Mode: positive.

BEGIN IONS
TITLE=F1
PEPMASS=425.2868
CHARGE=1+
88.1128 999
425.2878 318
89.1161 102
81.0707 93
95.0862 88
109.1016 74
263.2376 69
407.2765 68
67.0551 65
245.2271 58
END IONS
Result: Best ion formula, uncertain: C22H42NaO6+. This ion alone may not settle the call. Some main peaks are unassigned, so the spectrum may be mixed. It comes off at 4.4 min.

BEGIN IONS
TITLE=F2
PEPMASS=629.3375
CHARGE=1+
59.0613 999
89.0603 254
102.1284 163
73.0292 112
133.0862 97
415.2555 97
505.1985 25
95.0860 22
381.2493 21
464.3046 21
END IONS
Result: Fragments with one fitting formula: 102.1284 C6H16N+, 89.0603 C4H9O2+, 73.0292 C3H5O2+, 59.0613 C2H7N2+. Commonly read as 89.0603 (polyethylene glycol unit), though other structures fit. It comes off at 4.4 min.

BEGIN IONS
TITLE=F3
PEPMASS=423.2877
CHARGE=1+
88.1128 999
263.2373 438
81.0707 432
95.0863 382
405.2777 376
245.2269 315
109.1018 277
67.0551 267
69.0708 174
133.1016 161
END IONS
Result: Tentative formulas, best first: C23H39N2O5+ (score 0.41, explains 100%). Mass differences fit H2O to 405.2777. Fragments with one fitting formula: 133.1016 C10H13+, 109.1018 C8H13+, 95.0863 C7H11+, 88.1128 C5H14N+, 81.0707 C6H9+, 69.0708 C5H9+, 67.0551 C5H7+. It comes off at 4.4 min.

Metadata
Organism or sample type: Homo sapiens
Mass spectrometer: Q-Exactive
Preparation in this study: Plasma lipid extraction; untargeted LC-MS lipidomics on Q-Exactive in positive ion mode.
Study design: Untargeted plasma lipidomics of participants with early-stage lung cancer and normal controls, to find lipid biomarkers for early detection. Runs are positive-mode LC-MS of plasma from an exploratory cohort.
Method: positive mode LC-MS, Q-Exactive
Clinical group: early-stage lung cancer
Material: plasma
Title: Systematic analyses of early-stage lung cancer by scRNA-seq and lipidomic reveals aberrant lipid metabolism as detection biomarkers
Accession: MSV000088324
